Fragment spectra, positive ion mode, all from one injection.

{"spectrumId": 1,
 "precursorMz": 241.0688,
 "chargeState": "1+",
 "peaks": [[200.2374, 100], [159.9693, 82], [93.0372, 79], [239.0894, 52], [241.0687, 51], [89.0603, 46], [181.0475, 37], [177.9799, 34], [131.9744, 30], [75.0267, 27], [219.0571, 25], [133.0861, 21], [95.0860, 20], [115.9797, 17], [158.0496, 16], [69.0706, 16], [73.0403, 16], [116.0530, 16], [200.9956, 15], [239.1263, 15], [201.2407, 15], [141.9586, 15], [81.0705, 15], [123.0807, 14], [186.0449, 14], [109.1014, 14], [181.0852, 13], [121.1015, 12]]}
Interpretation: Composition C9H14NaO6+; not identified further. Much of the strong signal is not assigned to this ion. Eluted at 498 s.

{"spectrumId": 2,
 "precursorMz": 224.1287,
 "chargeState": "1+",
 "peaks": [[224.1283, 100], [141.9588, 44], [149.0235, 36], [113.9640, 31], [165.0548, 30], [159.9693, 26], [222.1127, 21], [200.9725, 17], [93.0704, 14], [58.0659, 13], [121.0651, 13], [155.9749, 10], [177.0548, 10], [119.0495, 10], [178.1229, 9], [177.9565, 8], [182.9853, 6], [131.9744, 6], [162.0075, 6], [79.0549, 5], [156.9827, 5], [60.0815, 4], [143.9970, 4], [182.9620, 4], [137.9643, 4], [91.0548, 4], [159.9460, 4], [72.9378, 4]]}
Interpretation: Ion formula probably C12H18NO3+. This spectrum alone may not be enough to confirm it. Eluted at 499 s.

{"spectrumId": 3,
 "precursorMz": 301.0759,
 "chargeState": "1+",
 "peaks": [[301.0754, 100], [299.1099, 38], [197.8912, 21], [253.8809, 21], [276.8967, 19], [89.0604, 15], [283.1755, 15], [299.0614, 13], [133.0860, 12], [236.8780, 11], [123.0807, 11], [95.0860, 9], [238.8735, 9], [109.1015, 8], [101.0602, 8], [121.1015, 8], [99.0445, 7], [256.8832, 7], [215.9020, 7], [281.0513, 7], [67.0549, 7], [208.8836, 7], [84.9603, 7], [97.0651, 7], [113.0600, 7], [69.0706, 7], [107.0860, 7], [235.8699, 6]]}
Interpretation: Fragments with one fitting formula: 133.0860 C6H13O3+, 123.0807 C8H11O+, 121.1015 C9H13+, 113.0600 C6H9O2+, 109.1015 C8H13+, 107.0860 C8H11+, 101.0602 C5H9O2+, 99.0445 C5H7O2+, 97.0651 C6H9O+, 95.0860 C7H11+, 89.0604 C4H9O2+, 69.0706 C5H9+, 67.0549 C5H7+. Possible markers: 133.0860 (polyethylene glycol unit), 89.0604 (polyethylene glycol unit). Eluted at 499 s.

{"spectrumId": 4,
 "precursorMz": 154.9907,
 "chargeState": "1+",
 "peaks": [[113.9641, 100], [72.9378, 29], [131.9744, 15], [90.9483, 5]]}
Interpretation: Likely inorganic or metal-containing ion. Eluted at 500 s.

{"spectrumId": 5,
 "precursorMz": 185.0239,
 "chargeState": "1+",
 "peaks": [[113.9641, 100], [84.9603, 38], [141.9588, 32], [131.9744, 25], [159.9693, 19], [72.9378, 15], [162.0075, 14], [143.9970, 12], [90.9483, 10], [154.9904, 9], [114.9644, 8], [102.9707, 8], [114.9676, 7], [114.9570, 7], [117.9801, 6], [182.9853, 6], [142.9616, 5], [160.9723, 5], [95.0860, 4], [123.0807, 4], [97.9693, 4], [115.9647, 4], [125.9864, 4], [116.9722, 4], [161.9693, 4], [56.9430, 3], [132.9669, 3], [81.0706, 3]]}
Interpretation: Likely inorganic or metal-containing ion. Eluted at 502 s.

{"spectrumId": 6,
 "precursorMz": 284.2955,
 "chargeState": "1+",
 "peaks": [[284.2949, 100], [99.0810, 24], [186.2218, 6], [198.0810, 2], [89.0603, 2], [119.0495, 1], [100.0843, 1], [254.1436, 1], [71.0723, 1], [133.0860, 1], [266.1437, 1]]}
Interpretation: Ion C18H38NO+, likely [M+H]+ of C18H37NO; structure open. A better scan would help confirm this. Eluted at 503 s.
Peak formulas, by exact mass: 99.0810 C6H11O+ loss of C12H27N; 186.2218 C12H28N+ loss of C6H10O; 284.2949 precursor

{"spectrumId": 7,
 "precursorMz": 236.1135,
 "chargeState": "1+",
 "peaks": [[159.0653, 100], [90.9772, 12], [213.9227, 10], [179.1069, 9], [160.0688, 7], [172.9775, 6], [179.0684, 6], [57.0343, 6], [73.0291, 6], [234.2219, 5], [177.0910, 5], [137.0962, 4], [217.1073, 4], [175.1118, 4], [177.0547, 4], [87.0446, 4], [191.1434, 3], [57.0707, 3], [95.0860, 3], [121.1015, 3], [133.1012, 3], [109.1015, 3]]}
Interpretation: [M+NH4]+ of C9H14O6; a weak lead is triacetin, CC(=O)OCC(COC(C)=O)OC(C)=O or something close to it. Eluted at 506 s.
Chance of each structure for C9H14O6 [M+NH4]+: triacetin, CC(=O)OCC(COC(C)=O)OC(C)=O (0.43); other (0.57)
Peak formulas, by exact mass: 57.0343 C3H5O+ loss of C6H13NO5; 73.0291 C3H5O2+ loss of C6H13NO4; 159.0653 C7H11O4+ loss of C2H7NO2

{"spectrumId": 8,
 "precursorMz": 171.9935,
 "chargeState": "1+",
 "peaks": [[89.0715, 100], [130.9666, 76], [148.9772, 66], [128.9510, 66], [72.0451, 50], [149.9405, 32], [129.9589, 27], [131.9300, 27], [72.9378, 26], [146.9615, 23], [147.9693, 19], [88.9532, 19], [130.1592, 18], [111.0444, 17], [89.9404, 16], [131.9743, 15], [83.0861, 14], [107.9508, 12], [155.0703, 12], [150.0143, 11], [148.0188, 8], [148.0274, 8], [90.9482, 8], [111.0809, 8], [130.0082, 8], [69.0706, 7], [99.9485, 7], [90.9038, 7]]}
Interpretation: Reads as iron adduct ion (FeC4H8N2O2+). Eluted at 506 s.

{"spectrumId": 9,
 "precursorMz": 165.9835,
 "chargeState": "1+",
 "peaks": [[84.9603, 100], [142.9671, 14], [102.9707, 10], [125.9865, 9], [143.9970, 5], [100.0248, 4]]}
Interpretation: Likely inorganic or metal-containing ion. Eluted at 507 s.

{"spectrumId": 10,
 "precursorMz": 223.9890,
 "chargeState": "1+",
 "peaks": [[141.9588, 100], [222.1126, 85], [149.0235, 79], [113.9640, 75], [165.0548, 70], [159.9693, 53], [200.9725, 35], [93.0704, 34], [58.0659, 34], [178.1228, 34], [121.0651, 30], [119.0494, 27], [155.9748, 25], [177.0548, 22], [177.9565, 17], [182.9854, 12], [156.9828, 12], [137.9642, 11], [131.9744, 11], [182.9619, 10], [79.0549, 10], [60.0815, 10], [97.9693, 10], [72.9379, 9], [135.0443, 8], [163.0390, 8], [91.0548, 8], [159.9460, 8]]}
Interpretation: No annotation. Eluted at 508 s.

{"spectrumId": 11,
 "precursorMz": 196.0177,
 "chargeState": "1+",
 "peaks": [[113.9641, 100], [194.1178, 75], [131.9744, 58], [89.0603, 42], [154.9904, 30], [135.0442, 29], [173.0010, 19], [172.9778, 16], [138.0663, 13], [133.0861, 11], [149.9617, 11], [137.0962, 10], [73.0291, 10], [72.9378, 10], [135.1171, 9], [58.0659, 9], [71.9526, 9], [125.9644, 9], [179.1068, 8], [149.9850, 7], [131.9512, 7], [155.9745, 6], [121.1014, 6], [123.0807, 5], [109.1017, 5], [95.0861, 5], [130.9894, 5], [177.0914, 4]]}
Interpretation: Reads as iron adduct ion (FeC6H10N3O+). Eluted at 509 s.

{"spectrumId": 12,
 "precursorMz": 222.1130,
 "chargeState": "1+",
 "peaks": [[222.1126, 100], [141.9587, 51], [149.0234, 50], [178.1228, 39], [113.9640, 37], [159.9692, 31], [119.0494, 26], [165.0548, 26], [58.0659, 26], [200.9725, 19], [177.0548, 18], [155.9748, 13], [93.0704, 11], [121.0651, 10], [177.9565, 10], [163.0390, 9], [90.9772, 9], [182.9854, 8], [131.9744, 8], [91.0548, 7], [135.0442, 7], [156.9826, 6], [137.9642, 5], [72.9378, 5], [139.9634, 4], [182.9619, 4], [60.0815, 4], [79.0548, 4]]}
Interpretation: Composition C12H16NO3+; not identified further. Eluted at 513 s.
Chance of each structure for C12H16NO3 [M]+: C[N+](C)(C)CC(=O)c1ccc(C(=O)O)cc1 (in silico) (0.10); [2-(1,3-benzodioxol-5-yl)-2-oxoethyl]-trimethylazanium, C[N+](C)(C)CC(=O)c1ccc2c(c1)OCO2 (0.03); other (0.87)
Peak formulas, by exact mass: 58.0659 C3H8N+ loss of C9H8O3; 60.0815 C3H10N+ loss of C9H6O3; 79.0548 C6H7+ loss of C6H9NO3; 91.0548 C7H7+ loss of C5H9NO3; 93.0704 C7H9+ loss of C5H7NO3; 119.0494 C8H7O+ loss of C4H9NO2; 121.0651 C8H9O+ loss of C4H7NO2; 135.0442 C8H7O2+ loss of C4H9NO; 149.0234 C8H5O3+ loss of C4H11N; 163.0390 C9H7O3+ loss of C3H9N; 165.0548 C9H9O3+ loss of C3H7N; 177.0548 C10H9O3+ loss of C2H7N; 178.1228 C11H16NO+ loss of CO2; 222.1126 precursor

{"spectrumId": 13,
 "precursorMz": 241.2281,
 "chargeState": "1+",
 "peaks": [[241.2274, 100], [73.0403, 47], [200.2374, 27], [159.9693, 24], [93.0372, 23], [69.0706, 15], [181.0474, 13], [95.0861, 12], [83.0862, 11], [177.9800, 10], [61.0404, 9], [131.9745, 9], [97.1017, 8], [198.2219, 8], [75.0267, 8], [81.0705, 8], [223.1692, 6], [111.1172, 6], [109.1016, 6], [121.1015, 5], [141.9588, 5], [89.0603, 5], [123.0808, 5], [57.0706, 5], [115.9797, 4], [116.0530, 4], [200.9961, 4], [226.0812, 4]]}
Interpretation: Ion formula probably C14H29N2O+. This spectrum alone may not be enough to confirm it. Eluted at 514 s.
Peak formulas, by exact mass: 57.0706 C4H9+ loss of C10H20N2O; 69.0706 C5H9+ loss of C9H20N2O; 73.0403 C2H5N2O+ loss of C12H24; 81.0705 C6H9+ loss of C8H20N2O; 83.0862 C6H11+ loss of C8H18N2O; 95.0861 C7H11+ loss of C7H18N2O; 97.1017 C7H13+ loss of C7H16N2O; 109.1016 C8H13+ loss of C6H16N2O; 111.1172 C8H15+ loss of C6H14N2O; 121.1015 C9H13+ loss of C5H16N2O; 123.0808 C8H11O+ loss of C6H18N2; 198.2219 C13H28N+ loss of HNCO; 241.2274 precursor

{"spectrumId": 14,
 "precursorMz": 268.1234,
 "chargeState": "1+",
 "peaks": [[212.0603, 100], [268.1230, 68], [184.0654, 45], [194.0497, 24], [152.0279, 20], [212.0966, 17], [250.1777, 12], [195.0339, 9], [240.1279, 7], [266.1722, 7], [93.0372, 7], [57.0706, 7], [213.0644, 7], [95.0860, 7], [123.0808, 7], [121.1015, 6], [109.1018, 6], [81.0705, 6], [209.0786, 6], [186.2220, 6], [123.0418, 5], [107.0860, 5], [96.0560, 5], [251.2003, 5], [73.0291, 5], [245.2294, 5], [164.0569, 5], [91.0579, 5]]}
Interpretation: Ion formula probably C11H18N5OS+. Eluted at 515 s.
Peak formulas, by exact mass: 57.0706 C4H9+; 81.0705 C6H9+ loss of C5H9N5OS; 91.0579 C4H11S+ loss of C7H7N5O; 93.0372 C3H9OS+ loss of C8H9N5; 95.0860 C7H11+ loss of C4H7N5OS; 96.0560 C4H6N3+ loss of C7H12N2OS; 107.0860 C8H11+ loss of C3H7N5OS; 109.1018 C8H13+ loss of C3H5N5OS; 123.0808 C8H11O+ loss of C3H7N5S; 152.0279 C6H6N3S+ loss of C5H12N2O; 164.0569 C6H6N5O+ loss of C5H12S; 184.0654 C6H10N5S+ loss of C5H8O; 194.0497 C7H8N5S+ loss of C4H10O; 195.0339 C7H7N4OS+ loss of C4H11N; 212.0603 C7H10N5OS+ loss of C4H8; 212.0966 C8H14N5S+ loss of C3H4O; 240.1279 C10H18N5S+ loss of CO; 268.1230 precursor

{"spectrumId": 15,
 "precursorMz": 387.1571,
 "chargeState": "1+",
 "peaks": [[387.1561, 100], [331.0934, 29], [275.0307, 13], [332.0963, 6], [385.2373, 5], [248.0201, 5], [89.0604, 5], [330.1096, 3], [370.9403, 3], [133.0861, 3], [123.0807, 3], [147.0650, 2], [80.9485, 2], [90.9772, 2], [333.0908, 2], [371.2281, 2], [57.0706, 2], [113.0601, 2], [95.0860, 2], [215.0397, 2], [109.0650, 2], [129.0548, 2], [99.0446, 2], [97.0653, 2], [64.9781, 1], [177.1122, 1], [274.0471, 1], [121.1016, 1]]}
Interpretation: Fragments with one fitting formula: 133.0861 C6H13O3+, 129.0548 C6H9O3+, 123.0807 C8H11O+, 113.0601 C6H9O2+, 109.0650 C7H9O+, 99.0446 C5H7O2+, 97.0653 C6H9O+, 95.0860 C7H11+, 89.0604 C4H9O2+, 57.0706 C4H9+. Possible markers: 89.0604 (polyethylene glycol unit). Ranked ion formulas (unconfirmed): C20H23N2O6+ 0.08. Eluted at 516 s.

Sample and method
Instrument: Q Exactive HF-X
Sample: method: positive mode, MS2, Q Exactive HF-X; run type: blank
Title: DOM Interlab-LCMS 2021 - lab 18
